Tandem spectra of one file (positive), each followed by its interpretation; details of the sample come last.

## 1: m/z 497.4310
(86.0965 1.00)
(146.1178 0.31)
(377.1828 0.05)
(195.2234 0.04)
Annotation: Tentative composition C29H57N2O4+. Observed at 5.9 min.
Ranked candidates for C29H56N2O4 [M+H]+: CCCCCCCCCCCC(=O)NC(CC(C)C)C(=O)NCCCCCCCCCCC(=O)O 14% | CCCCCCCCCCCCCCCCCCNC(=O)C(NC(=O)CCCC(=O)O)C(C)CC 3% | not listed 83%
Annotated peaks: m/z 86.0965 C5H12N+ | m/z 146.1178 C7H16NO2+

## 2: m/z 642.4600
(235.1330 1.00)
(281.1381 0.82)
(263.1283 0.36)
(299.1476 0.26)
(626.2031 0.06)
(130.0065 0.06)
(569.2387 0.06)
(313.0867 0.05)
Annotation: Tentative composition C35H64NO9+. This ion alone may not settle the call. Observed at 6.0 min.
Annotated peaks: m/z 235.1330 C14H19O3+ | m/z 263.1283 C15H19O4+ | m/z 281.1381 C15H21O5+ | m/z 299.1476 C15H23O6+

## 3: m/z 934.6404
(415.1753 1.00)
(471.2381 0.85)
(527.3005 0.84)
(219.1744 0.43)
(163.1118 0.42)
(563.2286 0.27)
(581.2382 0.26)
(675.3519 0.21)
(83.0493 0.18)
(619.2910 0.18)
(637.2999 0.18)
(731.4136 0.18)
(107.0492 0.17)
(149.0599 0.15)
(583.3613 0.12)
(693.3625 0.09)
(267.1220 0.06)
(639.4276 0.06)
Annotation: Likely CC(C)(C)c1cc(CCC(=O)OCC(CO)(COC(=O)CCc2cc(C(C)(C)C)c(O)c(C(C)(C)C)c2)COC(=O)CCc2cc(C(C)(C)C)c(O)c(C(C)(C)C)c2)cc(C(C)(C)C)c1O (C56H84O10, [M+NH4]+). Observed at 6.0 min.
Ranked candidates for C56H84O10 [M+NH4]+: CC(C)(C)c1cc(CCC(=O)OCC(CO)(COC(=O)CCc2cc(C(C)(C)C)c(O)c(C(C)(C)C)c2)COC(=O)CCc2cc(C(C)(C)C)c(O)c(C(C)(C)C)c2)cc(C(C)(C)C)c1O 75% | not listed 25%
Annotated peaks: m/z 83.0493 C5H7O+ | m/z 107.0492 C7H7O+ hydroxybenzyl | m/z 149.0599 C9H9O2+ | m/z 163.1118 C11H15O+ | m/z 219.1744 C15H23O+ from *Cc1cc(C(C)(C)C)c(O)c(C(C)(C)C)c1 | m/z 267.1220 C14H19O5+ | m/z 415.1753 C23H27O7+ | m/z 471.2381 C27H35O7+ | m/z 527.3005 C31H43O7+ | m/z 581.2382 C32H37O10+ | m/z 583.3613 C35H51O7+ | m/z 637.2999 C36H45O10+ | m/z 639.4276 C39H59O7+ | m/z 693.3625 C40H53O10+

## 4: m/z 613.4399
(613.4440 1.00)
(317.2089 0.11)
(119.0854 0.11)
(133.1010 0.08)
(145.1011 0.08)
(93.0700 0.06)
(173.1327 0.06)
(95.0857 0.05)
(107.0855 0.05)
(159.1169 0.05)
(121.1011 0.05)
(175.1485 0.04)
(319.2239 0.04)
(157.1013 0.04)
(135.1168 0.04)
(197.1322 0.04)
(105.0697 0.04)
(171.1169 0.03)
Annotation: C36H62NaO6+; most likely C36H62O6 as [M+Na]+. No structure assigned. A better scan would help confirm this. Observed at 6.0 min.
Annotated peaks: m/z 93.0700 C7H9+ | m/z 95.0857 C7H11+ | m/z 105.0697 C8H9+ | m/z 107.0855 C8H11+ | m/z 119.0854 C9H11+ | m/z 121.1011 C9H13+ | m/z 133.1010 C10H13+ | m/z 135.1168 C10H15+ | m/z 145.1011 C11H13+ | m/z 157.1013 C12H13+ | m/z 159.1169 C12H15+ | m/z 171.1169 C13H15+ | m/z 173.1327 C13H17+ | m/z 175.1485 C13H19+ | m/z 197.1322 C15H17+ | m/z 319.2239 C18H32NaO3+ | m/z 613.4440 precursor

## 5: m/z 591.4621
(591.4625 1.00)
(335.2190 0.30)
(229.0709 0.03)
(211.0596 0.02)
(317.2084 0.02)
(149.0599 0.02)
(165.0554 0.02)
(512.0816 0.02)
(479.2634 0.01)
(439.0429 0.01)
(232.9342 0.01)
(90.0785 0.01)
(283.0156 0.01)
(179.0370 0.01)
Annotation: Tentative composition C36H63O6+. A better scan would help confirm this. Observed at 6.0 min.

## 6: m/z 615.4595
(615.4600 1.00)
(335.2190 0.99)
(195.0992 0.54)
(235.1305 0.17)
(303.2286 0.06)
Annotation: Tentative composition C36H64NaO6+. Observed at 6.0 min.
Annotated peaks: m/z 195.0992 C9H16NaO3+ | m/z 235.1305 C12H20NaO3+ | m/z 303.2286 C18H32NaO2+ | m/z 335.2190 C18H32NaO4+ | m/z 615.4600 precursor

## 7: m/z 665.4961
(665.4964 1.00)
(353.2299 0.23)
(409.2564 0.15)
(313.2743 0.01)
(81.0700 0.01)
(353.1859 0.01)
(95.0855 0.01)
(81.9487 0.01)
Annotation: Tentative composition C37H70NaO8+. Observed at 6.0 min.
Annotated peaks: m/z 409.2564 C21H38NaO6+ | m/z 665.4964 precursor

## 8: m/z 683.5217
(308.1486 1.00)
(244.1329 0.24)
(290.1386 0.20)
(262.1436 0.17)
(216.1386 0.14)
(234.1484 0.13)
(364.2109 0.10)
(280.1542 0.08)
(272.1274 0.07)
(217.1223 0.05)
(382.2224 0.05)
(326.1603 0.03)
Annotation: Tentative composition C38H71N2O8+. Observed at 6.1 min.
Annotated peaks: m/z 216.1386 C14H18NO+ | m/z 217.1223 C14H17O2+ | m/z 234.1484 C14H20NO2+ | m/z 244.1329 C15H18NO2+ | m/z 262.1436 C15H20NO3+ | m/z 272.1274 C16H18NO3+ | m/z 280.1542 C15H22NO4+ | m/z 290.1386 C16H20NO4+ | m/z 308.1486 C16H22NO5+ | m/z 364.2109 C20H30NO5+ | m/z 382.2224 C20H32NO6+

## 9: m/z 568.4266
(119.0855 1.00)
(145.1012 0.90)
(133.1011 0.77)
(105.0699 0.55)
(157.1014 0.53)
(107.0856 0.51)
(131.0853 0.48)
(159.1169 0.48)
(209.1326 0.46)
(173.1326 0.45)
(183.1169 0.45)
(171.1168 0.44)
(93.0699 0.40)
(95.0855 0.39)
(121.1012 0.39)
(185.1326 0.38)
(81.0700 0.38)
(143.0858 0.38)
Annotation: By mass alone: 173.1326 C13H17+, 171.1168 C13H15+, 159.1169 C12H15+, 157.1014 C12H13+, 145.1012 C11H13+, 143.0858 C11H11+, 133.1011 C10H13+, 131.0853 C10H11+, 121.1012 C9H13+, 119.0855 C9H11+, 107.0856 C8H11+, 105.0699 C8H9+, 95.0855 C7H11+, 93.0699 C7H9+, 81.0700 C6H9+. Candidate ion formulas, none certain: C36H59NO2P+ (100% of fragment height). Observed at 6.1 min.

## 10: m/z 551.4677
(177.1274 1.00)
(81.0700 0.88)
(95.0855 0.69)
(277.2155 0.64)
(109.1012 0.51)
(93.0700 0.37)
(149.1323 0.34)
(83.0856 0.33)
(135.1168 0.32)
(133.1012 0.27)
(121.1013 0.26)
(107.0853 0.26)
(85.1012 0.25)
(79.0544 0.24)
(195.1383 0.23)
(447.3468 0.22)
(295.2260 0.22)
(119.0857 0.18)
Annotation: Tentative composition C34H63O5+. Observed at 6.1 min.
Annotated peaks: m/z 79.0544 C6H7+ | m/z 81.0700 C6H9+ | m/z 83.0856 C6H11+ | m/z 85.1012 C6H13+ | m/z 93.0700 C7H9+ | m/z 95.0855 C7H11+ | m/z 107.0853 C8H11+ | m/z 109.1012 C8H13+ | m/z 119.0857 C9H11+ | m/z 121.1013 C9H13+ | m/z 133.1012 C10H13+ | m/z 135.1168 C10H15+ | m/z 149.1323 C11H17+ | m/z 177.1274 C12H17O+ | m/z 195.1383 C12H19O2+ | m/z 277.2155 C18H29O2+ | m/z 295.2260 C18H31O3+

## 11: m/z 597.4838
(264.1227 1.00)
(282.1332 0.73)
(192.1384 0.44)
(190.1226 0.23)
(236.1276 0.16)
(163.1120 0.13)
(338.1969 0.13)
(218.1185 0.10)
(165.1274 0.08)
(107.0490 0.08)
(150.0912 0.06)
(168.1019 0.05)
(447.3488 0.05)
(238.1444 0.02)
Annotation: Tentative composition C34H65N2O6+. This ion alone may not settle the call. Observed at 6.1 min.
Annotated peaks: m/z 107.0490 C7H7O+ | m/z 150.0912 C9H12NO+ | m/z 163.1120 C11H15O+ | m/z 165.1274 C11H17O+ | m/z 168.1019 C9H14NO2+ | m/z 190.1226 C12H16NO+ | m/z 192.1384 C12H18NO+ | m/z 218.1185 C13H16NO2+ | m/z 236.1276 C13H18NO3+ | m/z 264.1227 C14H18NO4+ | m/z 282.1332 C14H20NO5+

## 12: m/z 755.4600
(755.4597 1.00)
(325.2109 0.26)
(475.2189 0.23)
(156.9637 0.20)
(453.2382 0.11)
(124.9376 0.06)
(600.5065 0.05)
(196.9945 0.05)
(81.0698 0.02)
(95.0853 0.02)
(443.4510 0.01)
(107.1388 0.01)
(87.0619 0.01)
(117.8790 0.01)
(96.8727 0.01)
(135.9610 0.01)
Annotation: By mass alone: 95.0853 C7H11+, 81.0698 C6H9+. Observed at 6.2 min.

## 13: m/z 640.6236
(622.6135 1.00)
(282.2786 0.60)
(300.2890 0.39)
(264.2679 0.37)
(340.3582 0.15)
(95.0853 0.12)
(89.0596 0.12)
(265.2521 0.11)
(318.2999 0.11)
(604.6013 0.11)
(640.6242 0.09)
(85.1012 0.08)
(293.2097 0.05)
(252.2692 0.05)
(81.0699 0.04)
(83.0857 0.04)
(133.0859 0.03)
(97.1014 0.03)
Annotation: Likely the lipid Cer 40:0;O3 (C40H81NO4, [M+H]+). Observed at 6.2 min.
Annotated peaks: m/z 81.0699 C6H9+ | m/z 85.1012 C6H13+ | m/z 95.0853 C7H11+ | m/z 252.2692 C17H34N+ | m/z 264.2679 C18H34N+ | m/z 265.2521 C18H33O+ | m/z 282.2786 C18H36NO+ | m/z 300.2890 C18H38NO2+ | m/z 318.2999 C18H40NO3+ | m/z 340.3582 C22H46NO+ | m/z 604.6013 C40H78NO2+ loss of 2 H2O | m/z 622.6135 C40H80NO3+ loss of H2O | m/z 640.6242 precursor

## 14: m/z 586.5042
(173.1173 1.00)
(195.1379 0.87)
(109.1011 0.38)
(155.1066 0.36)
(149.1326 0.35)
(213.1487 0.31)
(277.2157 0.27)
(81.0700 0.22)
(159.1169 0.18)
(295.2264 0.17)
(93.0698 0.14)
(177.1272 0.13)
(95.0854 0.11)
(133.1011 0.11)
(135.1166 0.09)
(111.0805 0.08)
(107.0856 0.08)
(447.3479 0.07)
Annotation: C34H68NO6+; most likely C34H64O6 as [M+NH4]+. No structure assigned. A better scan would help confirm this. Observed at 6.2 min.
Annotated peaks: m/z 81.0700 C6H9+ | m/z 93.0698 C7H9+ | m/z 95.0854 C7H11+ | m/z 107.0856 C8H11+ | m/z 109.1011 C8H13+ | m/z 111.0805 C7H11O+ | m/z 133.1011 C10H13+ | m/z 135.1166 C10H15+ | m/z 149.1326 C11H17+ | m/z 155.1066 C9H15O2+ | m/z 159.1169 C12H15+ | m/z 173.1173 C9H17O3+ | m/z 177.1272 C12H17O+ | m/z 195.1379 C12H19O2+ | m/z 213.1487 C12H21O3+ | m/z 277.2157 C18H29O2+ | m/z 295.2264 C18H31O3+

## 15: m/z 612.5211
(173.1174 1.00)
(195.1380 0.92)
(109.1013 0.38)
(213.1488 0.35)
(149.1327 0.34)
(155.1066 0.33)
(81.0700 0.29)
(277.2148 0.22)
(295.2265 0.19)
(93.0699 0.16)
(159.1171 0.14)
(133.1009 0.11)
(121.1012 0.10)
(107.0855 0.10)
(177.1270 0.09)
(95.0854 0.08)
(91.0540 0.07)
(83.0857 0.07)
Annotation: Tentative composition C36H70NO6+. Observed at 6.2 min.
Annotated peaks: m/z 81.0700 C6H9+ | m/z 83.0857 C6H11+ | m/z 91.0540 C7H7+ | m/z 93.0699 C7H9+ | m/z 95.0854 C7H11+ | m/z 107.0855 C8H11+ | m/z 109.1013 C8H13+ | m/z 121.1012 C9H13+ | m/z 133.1009 C10H13+ | m/z 149.1327 C11H17+ | m/z 155.1066 C9H15O2+ | m/z 159.1171 C12H15+ | m/z 173.1174 C9H17O3+ | m/z 177.1270 C12H17O+ | m/z 195.1380 C12H19O2+ | m/z 213.1488 C12H21O3+ | m/z 277.2148 C18H29O2+ | m/z 295.2265 C18H31O3+

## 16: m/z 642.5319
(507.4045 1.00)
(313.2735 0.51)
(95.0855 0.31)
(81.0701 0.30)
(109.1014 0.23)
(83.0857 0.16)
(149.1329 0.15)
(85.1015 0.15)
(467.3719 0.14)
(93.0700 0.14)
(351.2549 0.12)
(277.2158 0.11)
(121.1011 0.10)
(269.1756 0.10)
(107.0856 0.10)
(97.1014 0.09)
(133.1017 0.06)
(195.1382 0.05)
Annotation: Tentative composition C37H72NO7+. Observed at 6.3 min.
Annotated peaks: m/z 81.0701 C6H9+ | m/z 83.0857 C6H11+ | m/z 85.1015 C6H13+ | m/z 93.0700 C7H9+ | m/z 95.0855 C7H11+ | m/z 97.1014 C7H13+ | m/z 107.0856 C8H11+ | m/z 109.1014 C8H13+ | m/z 121.1011 C9H13+ | m/z 133.1017 C10H13+ | m/z 149.1329 C11H17+ | m/z 195.1382 C12H19O2+ | m/z 269.1756 C15H25O4+ | m/z 277.2158 C18H29O2+ | m/z 313.2735 C19H37O3+ | m/z 467.3719 C28H51O5+ loss of C9H21NO2

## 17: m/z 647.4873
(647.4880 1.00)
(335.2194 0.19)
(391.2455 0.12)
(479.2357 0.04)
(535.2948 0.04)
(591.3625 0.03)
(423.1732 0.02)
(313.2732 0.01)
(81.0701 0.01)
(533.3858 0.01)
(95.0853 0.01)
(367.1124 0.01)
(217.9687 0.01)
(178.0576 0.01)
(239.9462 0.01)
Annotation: Tentative composition C37H68NaO7+. A better scan would help confirm this. Observed at 6.3 min.
Annotated peaks: m/z 81.0701 C6H9+ | m/z 313.2732 C19H37O3+ | m/z 391.2455 C21H36NaO5+ | m/z 647.4880 precursor

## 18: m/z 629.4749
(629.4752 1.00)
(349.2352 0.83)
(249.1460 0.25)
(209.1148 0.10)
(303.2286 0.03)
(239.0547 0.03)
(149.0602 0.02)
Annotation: C37H66NaO6+; most likely C37H66O6 as [M+Na]+. No structure assigned. This ion alone may not settle the call. Observed at 6.3 min.
Annotated peaks: m/z 209.1148 C10H18NaO3+ | m/z 249.1460 C13H22NaO3+ | m/z 629.4752 precursor

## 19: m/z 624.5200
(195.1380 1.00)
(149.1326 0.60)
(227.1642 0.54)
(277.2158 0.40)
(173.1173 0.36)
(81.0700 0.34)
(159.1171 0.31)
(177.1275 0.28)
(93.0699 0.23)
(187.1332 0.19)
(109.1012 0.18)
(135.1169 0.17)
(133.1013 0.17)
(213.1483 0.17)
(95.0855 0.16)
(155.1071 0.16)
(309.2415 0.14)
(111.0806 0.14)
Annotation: C37H70NO6+; most likely C37H66O6 as [M+NH4]+. No structure assigned. Observed at 6.3 min.
Annotated peaks: m/z 81.0700 C6H9+ | m/z 93.0699 C7H9+ | m/z 95.0855 C7H11+ | m/z 109.1012 C8H13+ | m/z 111.0806 C7H11O+ | m/z 133.1013 C10H13+ | m/z 135.1169 C10H15+ | m/z 149.1326 C11H17+ | m/z 155.1071 C9H15O2+ | m/z 159.1171 C12H15+ | m/z 173.1173 C9H17O3+ | m/z 177.1275 C12H17O+ | m/z 187.1332 C10H19O3+ | m/z 195.1380 C12H19O2+ | m/z 213.1483 C12H21O3+ | m/z 227.1642 C13H23O3+ | m/z 277.2158 C18H29O2+ | m/z 309.2415 C19H33O3+

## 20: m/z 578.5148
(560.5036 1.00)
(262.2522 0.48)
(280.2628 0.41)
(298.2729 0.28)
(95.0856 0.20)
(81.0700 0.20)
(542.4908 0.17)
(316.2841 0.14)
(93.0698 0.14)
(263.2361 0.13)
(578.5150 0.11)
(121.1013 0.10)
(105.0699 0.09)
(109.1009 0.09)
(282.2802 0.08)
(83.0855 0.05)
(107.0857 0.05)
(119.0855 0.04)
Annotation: C36H68NO4+; most likely C36H67NO4 as [M+H]+. No structure assigned. Observed at 6.4 min.
Annotated peaks: m/z 81.0700 C6H9+ | m/z 83.0855 C6H11+ | m/z 93.0698 C7H9+ | m/z 95.0856 C7H11+ | m/z 105.0699 C8H9+ | m/z 107.0857 C8H11+ | m/z 109.1009 C8H13+ | m/z 119.0855 C9H11+ | m/z 121.1013 C9H13+ | m/z 262.2522 C18H32N+ | m/z 263.2361 C18H31O+ | m/z 280.2628 C18H34NO+ | m/z 282.2802 C18H36NO+ | m/z 298.2729 C18H36NO2+ | m/z 316.2841 C18H38NO3+ | m/z 542.4908 C36H64NO2+ loss of 2 H2O | m/z 560.5036 C36H66NO3+ loss of H2O | m/z 578.5150 precursor

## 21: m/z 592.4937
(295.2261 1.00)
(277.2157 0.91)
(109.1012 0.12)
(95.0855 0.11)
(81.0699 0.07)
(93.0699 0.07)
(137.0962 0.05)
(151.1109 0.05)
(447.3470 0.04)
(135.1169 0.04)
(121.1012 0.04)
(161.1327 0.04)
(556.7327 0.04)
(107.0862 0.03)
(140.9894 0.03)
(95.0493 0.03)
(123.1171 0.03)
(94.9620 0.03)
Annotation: C36H66NO5+; most likely C36H62O5 as [M+NH4]+. No structure assigned. Observed at 6.4 min.
Annotated peaks: m/z 81.0699 C6H9+ | m/z 93.0699 C7H9+ | m/z 95.0855 C7H11+ | m/z 109.1012 C8H13+ | m/z 121.1012 C9H13+ | m/z 135.1169 C10H15+ | m/z 137.0962 C9H13O+ | m/z 151.1109 C10H15O+ | m/z 277.2157 C18H29O2+ | m/z 295.2261 C18H31O3+ | m/z 447.3470 C28H47O4+ loss of C8H19NO

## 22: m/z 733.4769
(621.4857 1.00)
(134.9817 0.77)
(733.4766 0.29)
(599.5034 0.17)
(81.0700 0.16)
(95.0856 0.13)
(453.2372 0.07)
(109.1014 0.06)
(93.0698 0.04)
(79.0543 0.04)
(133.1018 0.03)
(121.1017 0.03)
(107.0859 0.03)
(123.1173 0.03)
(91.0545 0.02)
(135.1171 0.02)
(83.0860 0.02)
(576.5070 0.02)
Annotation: Tentative composition C40H71NaO8P+. Likely class: Glycerophospholipids. Observed at 6.4 min.
Annotated peaks: m/z 81.0700 C6H9+ | m/z 93.0698 C7H9+ | m/z 95.0856 C7H11+ | m/z 109.1014 C8H13+ | m/z 134.9817 CH5NaO4P+ | m/z 733.4766 precursor

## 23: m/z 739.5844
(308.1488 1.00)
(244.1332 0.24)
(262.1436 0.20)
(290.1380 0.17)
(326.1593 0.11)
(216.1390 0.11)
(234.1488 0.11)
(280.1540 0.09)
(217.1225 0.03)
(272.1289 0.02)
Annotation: Candidate ion formulas, none certain: C42H79N2O8+ (91% of fragment height). Observed at 6.5 min.

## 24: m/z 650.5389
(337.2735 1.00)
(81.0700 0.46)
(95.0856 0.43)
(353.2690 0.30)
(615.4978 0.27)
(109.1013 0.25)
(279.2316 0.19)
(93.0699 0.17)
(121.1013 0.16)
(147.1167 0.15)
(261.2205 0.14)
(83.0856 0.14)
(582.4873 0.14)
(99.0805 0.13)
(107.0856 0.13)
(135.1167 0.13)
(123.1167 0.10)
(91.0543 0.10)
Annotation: Tentative composition C39H72NO6+. Observed at 6.6 min.
Annotated peaks: m/z 81.0700 C6H9+ | m/z 83.0856 C6H11+ | m/z 91.0543 C7H7+ | m/z 93.0699 C7H9+ | m/z 95.0856 C7H11+ | m/z 99.0805 C6H11O+ | m/z 107.0856 C8H11+ | m/z 109.1013 C8H13+ | m/z 121.1013 C9H13+ | m/z 123.1167 C9H15+ | m/z 135.1167 C10H15+ | m/z 147.1167 C11H15+ | m/z 261.2205 C18H29O+ | m/z 279.2316 C18H31O2+ | m/z 337.2735 C21H37O3+ | m/z 353.2690 C21H37O4+ | m/z 582.4873 C38H64NO3+ loss of CH8O3 | m/z 615.4978 C39H67O5+ loss of H2O + NH3

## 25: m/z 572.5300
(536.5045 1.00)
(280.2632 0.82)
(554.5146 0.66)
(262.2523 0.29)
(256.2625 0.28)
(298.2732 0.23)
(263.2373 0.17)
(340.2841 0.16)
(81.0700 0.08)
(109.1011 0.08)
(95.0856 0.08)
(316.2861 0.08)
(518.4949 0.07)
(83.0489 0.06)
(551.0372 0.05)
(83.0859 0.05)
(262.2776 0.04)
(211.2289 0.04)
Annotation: By mass alone: 109.1011 C8H13+, 95.0856 C7H11+, 81.0700 C6H9+. Observed at 6.6 min.

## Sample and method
Source: Zea mays, Bacillus subtilis
MS platform: Q-Exactive
Preparation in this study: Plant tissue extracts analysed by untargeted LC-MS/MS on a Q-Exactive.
This injection: material: seed; time: time point T3
Project: Corn Time Laps II
Repository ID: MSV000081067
